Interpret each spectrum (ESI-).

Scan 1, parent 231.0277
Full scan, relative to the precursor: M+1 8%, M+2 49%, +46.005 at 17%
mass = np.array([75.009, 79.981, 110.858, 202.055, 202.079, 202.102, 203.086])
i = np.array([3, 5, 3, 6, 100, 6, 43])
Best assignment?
Ion formula probably C7H8N3O4S-. What was isolated is the M+1 isotope of that ion. Observed at 2.8 min. CE 30.

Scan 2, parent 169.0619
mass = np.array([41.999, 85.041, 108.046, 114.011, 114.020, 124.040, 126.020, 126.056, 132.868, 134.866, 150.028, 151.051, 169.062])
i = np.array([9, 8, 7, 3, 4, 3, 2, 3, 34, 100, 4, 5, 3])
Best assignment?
Ion formula probably C7H9N2O3-. Some main peaks are unassigned, so the spectrum may be mixed. The spectrum may be mixed. Observed at 2.8 min. CE 30.

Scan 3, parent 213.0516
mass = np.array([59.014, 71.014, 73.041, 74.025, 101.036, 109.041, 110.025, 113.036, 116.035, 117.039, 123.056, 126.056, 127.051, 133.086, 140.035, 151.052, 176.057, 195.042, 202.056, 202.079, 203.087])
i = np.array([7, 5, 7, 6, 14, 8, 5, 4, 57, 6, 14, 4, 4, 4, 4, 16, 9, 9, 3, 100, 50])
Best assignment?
Ion formula probably C8H9N2O5-. Some main peaks are unassigned, so the spectrum may be mixed. The spectrum may be mixed. Observed at 2.8 min. CE 30.

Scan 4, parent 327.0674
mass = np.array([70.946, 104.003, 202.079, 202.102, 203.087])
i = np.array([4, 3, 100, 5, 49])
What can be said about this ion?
Ranked ion formulas (unconfirmed): C18H12FO5- (74% of fragment height). The first would be C18H13FO5 as [M-H]-. Observed at 2.8 min. CE 30.

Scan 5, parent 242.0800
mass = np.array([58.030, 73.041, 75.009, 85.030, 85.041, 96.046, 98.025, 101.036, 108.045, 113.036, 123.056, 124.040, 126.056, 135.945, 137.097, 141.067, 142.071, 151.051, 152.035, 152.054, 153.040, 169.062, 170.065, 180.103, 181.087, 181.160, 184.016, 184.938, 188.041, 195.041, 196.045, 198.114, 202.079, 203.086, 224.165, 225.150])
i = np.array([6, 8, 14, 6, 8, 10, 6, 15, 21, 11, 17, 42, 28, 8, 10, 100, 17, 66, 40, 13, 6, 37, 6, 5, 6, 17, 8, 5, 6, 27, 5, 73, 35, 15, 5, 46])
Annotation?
Low-mass fragments fit 169.062 C7H9N2O3-, 141.067 C6H9N2O2-, 126.056 C6H8NO2-, 124.040 C6H6NO2-, 123.056 C6H7N2O-, 113.036 C4H5N2O2-, 108.045 C6H6NO-, 101.036 C3H5N2O2-, 98.025 C4H4NO2-, 96.046 C5H6NO-, 85.041 C3H5N2O-, 85.030 C4H5O2-, 75.009 C2H3O3-, 73.041 C2H5N2O-, 58.030 C2H4NO-. The spectrum may be mixed. Observed at 2.8 min. CE 30.

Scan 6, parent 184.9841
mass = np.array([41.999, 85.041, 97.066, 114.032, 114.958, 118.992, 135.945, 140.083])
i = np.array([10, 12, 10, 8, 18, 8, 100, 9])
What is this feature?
Unassigned. Observed at 2.8 min. CE 30.

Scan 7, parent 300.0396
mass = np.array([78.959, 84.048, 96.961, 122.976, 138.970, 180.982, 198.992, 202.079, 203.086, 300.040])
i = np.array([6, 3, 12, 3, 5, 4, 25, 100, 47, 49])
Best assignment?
The ion is C8H14NO9S-. Some main peaks are unassigned, so the spectrum may be mixed. The spectrum may be mixed. Observed at 2.8 min. CE 30.

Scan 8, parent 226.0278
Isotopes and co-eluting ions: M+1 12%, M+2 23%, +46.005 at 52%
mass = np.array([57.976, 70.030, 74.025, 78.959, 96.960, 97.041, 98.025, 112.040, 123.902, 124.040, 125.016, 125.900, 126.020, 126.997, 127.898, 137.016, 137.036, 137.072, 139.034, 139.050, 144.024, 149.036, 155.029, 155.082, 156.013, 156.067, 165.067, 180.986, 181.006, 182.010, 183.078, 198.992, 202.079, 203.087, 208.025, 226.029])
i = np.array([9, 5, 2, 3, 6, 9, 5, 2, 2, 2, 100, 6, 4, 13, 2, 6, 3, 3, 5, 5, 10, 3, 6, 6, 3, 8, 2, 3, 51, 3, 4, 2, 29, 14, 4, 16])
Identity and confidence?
C10H9ClNO3-; most likely C10H10ClNO3 as [M-H]-. No structure assigned. Observed at 2.8 min. CE 30.
Annotated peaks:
  70.030 C3H4NO-
  98.025 C4H4NO2-
  125.016 C7H6Cl-
  137.016 C8H6Cl- loss of C2H3NO3
  181.006 C9H6ClO2- loss of CH3NO
  226.029 precursor

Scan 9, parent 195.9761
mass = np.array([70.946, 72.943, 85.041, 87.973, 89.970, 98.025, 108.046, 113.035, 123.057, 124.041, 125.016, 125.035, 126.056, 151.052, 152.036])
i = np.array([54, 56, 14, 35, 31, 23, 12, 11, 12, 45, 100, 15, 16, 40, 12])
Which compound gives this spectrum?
No annotation. Observed at 2.8 min. CE 30.

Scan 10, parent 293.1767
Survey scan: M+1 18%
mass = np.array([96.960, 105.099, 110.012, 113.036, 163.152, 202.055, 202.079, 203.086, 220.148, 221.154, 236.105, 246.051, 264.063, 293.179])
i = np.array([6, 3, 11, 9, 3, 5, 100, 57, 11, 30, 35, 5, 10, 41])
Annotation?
Ion formula probably C17H25O4-. Some main peaks are unassigned, so the spectrum may be mixed. Observed at 2.8 min. CE 30.

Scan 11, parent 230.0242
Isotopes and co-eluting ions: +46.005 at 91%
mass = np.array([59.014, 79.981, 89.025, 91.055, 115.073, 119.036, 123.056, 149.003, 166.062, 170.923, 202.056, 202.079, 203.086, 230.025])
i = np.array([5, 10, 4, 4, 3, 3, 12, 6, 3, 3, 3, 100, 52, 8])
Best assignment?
Low-mass fragments fit 123.056 C6H7N2O-, 59.014 C2H3O2-. Observed at 2.8 min. CE 30.

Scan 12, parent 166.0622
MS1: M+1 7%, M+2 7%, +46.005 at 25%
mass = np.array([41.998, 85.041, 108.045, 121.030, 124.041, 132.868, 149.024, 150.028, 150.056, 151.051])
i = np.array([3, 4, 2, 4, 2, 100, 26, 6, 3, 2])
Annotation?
The ion is C7H8N3O2-. This scan alone may not settle the call. Some main peaks are unassigned, so the spectrum may be mixed. Observed at 2.8 min. CE 30.

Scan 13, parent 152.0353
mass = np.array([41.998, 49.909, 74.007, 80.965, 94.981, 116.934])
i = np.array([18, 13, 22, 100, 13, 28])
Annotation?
Ion formula probably C7H6NO3-. This scan alone may not settle the call. Some main peaks are unassigned, so the spectrum may be mixed. The spectrum may be mixed. Observed at 2.8 min. CE 30.

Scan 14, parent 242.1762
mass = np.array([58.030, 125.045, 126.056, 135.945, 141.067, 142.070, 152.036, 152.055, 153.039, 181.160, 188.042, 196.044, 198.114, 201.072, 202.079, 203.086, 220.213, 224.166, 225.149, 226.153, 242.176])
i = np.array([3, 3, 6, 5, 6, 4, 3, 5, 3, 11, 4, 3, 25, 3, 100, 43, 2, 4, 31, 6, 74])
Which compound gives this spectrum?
C13H24NO3-; most likely C13H25NO3 as [M-H]-. No structure assigned. Some main peaks are unassigned, so the spectrum may be mixed. The spectrum may be mixed. Observed at 2.8 min. CE 30.

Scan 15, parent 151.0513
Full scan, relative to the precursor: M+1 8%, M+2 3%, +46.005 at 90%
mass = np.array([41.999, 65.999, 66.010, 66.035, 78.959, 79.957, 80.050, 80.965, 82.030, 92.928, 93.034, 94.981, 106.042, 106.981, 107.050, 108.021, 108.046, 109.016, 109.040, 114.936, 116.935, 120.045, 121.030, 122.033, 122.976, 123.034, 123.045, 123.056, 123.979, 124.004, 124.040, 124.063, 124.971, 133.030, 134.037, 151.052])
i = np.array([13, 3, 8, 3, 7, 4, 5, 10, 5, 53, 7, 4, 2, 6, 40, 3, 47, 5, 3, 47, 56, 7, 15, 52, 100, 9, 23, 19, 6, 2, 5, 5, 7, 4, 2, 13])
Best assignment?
C7H7N2O2-; most likely C7H8N2O2 as [M-H]-. No structure assigned. Observed at 2.8 min. CE 30.

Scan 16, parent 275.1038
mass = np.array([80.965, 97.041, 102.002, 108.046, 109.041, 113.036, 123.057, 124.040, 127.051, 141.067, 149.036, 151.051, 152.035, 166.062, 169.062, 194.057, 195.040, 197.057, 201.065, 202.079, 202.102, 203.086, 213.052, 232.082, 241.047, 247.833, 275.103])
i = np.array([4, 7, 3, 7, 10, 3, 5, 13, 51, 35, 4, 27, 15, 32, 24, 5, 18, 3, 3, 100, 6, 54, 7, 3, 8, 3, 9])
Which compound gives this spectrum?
Low-mass fragments fit 169.062 C7H9N2O3-, 141.067 C6H9N2O2-, 127.051 C5H7N2O2-, 124.040 C6H6NO2-, 109.041 C5H5N2O-, 108.046 C6H6NO-, 97.041 C4H5N2O-. The spectrum may be mixed. Observed at 2.8 min. CE 30.

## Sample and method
MS platform: Thermo Orbitrap Exploris 120
Study design: Untargeted metabolomics of wild-type and CRISPR TIGAR-knockout HT-29 Cl.16E goblet-like colon cells grown in bicarbonate-free DMEM with dialyzed serum. The design compares knockout with wild type, three biological replicates each, to see effects on the pentose phosphate pathway.
Run details: run type: pooled QC; material: Tumor cells; chromatography: HILIC; ACQUITY UPLC BEH Amide (150 x 2.1 mm, 1.7 μm)
Project: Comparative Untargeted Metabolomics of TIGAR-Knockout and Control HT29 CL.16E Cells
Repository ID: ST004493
